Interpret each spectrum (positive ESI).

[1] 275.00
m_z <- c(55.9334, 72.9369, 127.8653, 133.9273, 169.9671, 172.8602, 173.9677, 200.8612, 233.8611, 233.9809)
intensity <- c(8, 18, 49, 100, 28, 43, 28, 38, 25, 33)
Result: Likely inorganic or metal-containing ion. This scan alone may not settle the call. RT 19.4 min.

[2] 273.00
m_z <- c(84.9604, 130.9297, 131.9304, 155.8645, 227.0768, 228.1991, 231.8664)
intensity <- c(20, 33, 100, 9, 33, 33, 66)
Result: Likely inorganic or metal-containing ion. This scan alone may not settle the call. RT 19.4 min.

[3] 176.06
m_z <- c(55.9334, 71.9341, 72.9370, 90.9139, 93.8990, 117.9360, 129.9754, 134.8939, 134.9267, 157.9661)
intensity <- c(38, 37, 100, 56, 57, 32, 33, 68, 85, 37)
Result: Likely inorganic or metal-containing ion. This scan alone may not settle the call. RT 19.4 min.

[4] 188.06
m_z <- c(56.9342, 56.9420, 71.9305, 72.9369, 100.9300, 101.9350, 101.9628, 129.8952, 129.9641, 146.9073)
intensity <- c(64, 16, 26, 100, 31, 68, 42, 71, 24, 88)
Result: Likely inorganic or metal-containing ion. This scan alone may not settle the call. RT 19.4 min.

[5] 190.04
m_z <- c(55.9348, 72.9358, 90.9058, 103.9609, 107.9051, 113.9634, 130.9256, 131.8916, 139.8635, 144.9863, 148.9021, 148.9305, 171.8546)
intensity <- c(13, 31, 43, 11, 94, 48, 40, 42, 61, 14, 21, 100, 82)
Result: Likely inorganic or metal-containing ion. RT 19.4 min.

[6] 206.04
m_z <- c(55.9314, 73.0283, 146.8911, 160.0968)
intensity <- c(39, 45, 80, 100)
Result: Likely inorganic or metal-containing ion. This scan alone may not settle the call. RT 19.4 min.

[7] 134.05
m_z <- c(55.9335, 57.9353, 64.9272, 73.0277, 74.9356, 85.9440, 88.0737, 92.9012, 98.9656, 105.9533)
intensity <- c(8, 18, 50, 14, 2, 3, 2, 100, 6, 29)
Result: Likely inorganic or metal-containing ion. RT 19.4 min.

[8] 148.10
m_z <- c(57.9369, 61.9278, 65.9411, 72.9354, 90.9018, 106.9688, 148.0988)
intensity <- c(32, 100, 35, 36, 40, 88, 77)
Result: Likely inorganic or metal-containing ion. This scan alone may not settle the call. RT 19.4 min.

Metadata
Species: Mus musculus
Acquired on: ABI Sciex 5600 TripleTOF
Sample metadata: genotype: Ahr knockout (Ahr-/-); material: serum; treatment: none (chow diet); chromatography: Reversed phase; ACQUITY UPLC BEH C18 (100 x 2.1mm,1.7um)
Data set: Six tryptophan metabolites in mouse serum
